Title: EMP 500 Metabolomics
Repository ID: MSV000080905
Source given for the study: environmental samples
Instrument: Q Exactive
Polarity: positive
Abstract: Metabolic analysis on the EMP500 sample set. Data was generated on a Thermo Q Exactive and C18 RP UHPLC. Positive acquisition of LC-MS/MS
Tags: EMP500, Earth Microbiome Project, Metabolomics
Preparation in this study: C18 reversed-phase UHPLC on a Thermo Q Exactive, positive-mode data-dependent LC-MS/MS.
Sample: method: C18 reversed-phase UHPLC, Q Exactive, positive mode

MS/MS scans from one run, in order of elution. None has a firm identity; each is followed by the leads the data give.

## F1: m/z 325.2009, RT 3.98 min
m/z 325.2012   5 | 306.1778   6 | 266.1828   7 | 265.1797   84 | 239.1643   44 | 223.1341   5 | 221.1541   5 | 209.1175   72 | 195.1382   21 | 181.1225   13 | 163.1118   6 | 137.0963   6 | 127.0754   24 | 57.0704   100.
Likely formula C18H28O5 ([M+H]+, ion C18H29O5+).
Peak assignments: 57.0704: C4H9+; 127.0754: C7H11O2+ (loss of C11H18O3); 137.0963: C9H13O+ (loss of C9H16O4); 163.1118: C11H15O+ (loss of C7H14O4); 181.1225: C11H17O2+ (loss of C7H12O3); 195.1382: C12H19O2+ (loss of C6H10O3); 209.1175: C12H17O3+ (loss of C6H12O2); 221.1541: C14H21O2+ (loss of C4H8O3); 223.1341: C13H19O3+ (loss of C5H10O2); 239.1643: C14H23O3+ (loss of C4H6O2); 265.1797: C16H25O3+ (loss of C2H4O2); 325.2012: C18H29O5+ (precursor)

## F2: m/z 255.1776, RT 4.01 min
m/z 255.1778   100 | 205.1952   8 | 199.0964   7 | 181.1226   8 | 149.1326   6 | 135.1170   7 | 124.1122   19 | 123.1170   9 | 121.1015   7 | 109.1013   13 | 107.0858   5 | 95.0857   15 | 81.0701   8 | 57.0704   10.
Best ion formula, uncertain: C15H27OS+. This scan alone may not settle the call.
Peak assignments: 57.0704: C4H9+ (loss of C11H18OS); 81.0701: C6H9+ (loss of C9H18OS); 95.0857: C7H11+ (loss of C8H16OS); 107.0858: C8H11+ (loss of C7H16OS); 109.1013: C8H13+ (loss of C7H14OS); 121.1015: C9H13+ (loss of C6H14OS); 123.1170: C9H15+ (loss of C6H12OS); 135.1170: C10H15+ (loss of C5H12OS); 149.1326: C11H17+ (loss of C4H10OS); 205.1952: C15H25+ (loss of H2OS); 255.1778: C15H27OS+ (precursor)

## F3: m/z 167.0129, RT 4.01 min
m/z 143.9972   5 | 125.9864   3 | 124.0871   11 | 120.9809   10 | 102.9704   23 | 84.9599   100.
Probably not a sample metabolite as such: calcium adduct ion, CaC5H7N2O2+.

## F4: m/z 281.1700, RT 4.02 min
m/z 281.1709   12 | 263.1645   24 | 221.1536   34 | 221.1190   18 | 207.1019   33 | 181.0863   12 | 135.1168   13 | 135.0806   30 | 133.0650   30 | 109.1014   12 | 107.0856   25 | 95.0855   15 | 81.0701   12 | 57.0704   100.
Low-mass fragments fit 135.1168 C10H15+, 109.1014 C8H13+, 107.0856 C8H11+, 95.0855 C7H11+, 81.0701 C6H9+, 57.0704 C4H9+.

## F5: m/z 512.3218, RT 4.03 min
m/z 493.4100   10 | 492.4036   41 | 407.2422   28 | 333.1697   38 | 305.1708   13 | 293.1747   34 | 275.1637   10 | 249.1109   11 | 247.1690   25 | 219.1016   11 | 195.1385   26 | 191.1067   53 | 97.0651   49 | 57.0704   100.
Likely formula C27H42O8 ([M+NH4]+, ion C27H46NO8+). This scan alone may not settle the call.
Peak assignments: 57.0704: C4H9+; 97.0651: C6H9O+; 191.1067: C12H15O2+; 195.1385: C12H19O2+; 219.1016: C13H15O3+; 247.1690: C16H23O2+; 275.1637: C17H23O3+; 293.1747: C17H25O4+; 407.2422: C23H35O6+ (loss of C4H11NO2)

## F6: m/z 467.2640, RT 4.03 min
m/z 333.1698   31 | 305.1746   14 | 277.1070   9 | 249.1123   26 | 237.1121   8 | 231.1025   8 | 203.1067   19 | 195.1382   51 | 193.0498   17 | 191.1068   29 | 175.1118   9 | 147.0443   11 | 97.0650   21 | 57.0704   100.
Best ion formula, uncertain: C25H39O8+.
Peak assignments: 57.0704: C4H9+; 97.0650: C6H9O+; 147.0443: C9H7O2+; 175.1118: C12H15O+; 191.1068: C12H15O2+; 193.0498: C10H9O4+; 195.1382: C12H19O2+; 203.1067: C13H15O2+; 231.1025: C14H15O3+; 237.1121: C13H17O4+; 249.1123: C14H17O4+; 277.1070: C15H17O5+ (loss of C10H22O3); 305.1746: C18H25O4+ (loss of C7H14O4); 333.1698: C19H25O5+ (loss of C6H14O3)

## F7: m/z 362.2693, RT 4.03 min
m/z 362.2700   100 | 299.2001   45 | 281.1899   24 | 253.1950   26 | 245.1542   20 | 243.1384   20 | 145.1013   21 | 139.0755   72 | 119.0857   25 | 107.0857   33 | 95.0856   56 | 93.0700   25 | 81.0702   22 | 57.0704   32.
Best ion formula, uncertain: C22H36NO3+.
Peak assignments: 57.0704: C4H9+; 81.0702: C6H9+; 93.0700: C7H9+; 95.0856: C7H11+; 107.0857: C8H11+; 119.0857: C9H11+; 139.0755: C8H11O2+; 145.1013: C11H13+; 245.1542: C16H21O2+ (loss of C6H15NO); 253.1950: C19H25+ (loss of C3H11NO3); 281.1899: C20H25O+ (loss of C2H11NO2); 299.2001: C20H27O2+ (loss of C2H9NO); 362.2700: C22H36NO3+ (precursor)

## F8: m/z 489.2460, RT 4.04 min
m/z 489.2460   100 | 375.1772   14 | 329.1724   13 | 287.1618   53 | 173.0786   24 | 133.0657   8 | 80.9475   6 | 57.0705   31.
Best ion formula, uncertain: C25H38NaO8+. This scan alone may not settle the call.
Peak assignments: 57.0705: C4H9+; 133.0657: C9H9O+; 173.0786: C6H14NaO4+; 287.1618: C16H24NaO3+; 329.1724: C18H26NaO4+ (loss of C7H12O4); 375.1772: C19H28NaO6+ (loss of C6H10O2); 489.2460: C25H38NaO8+ (precursor)
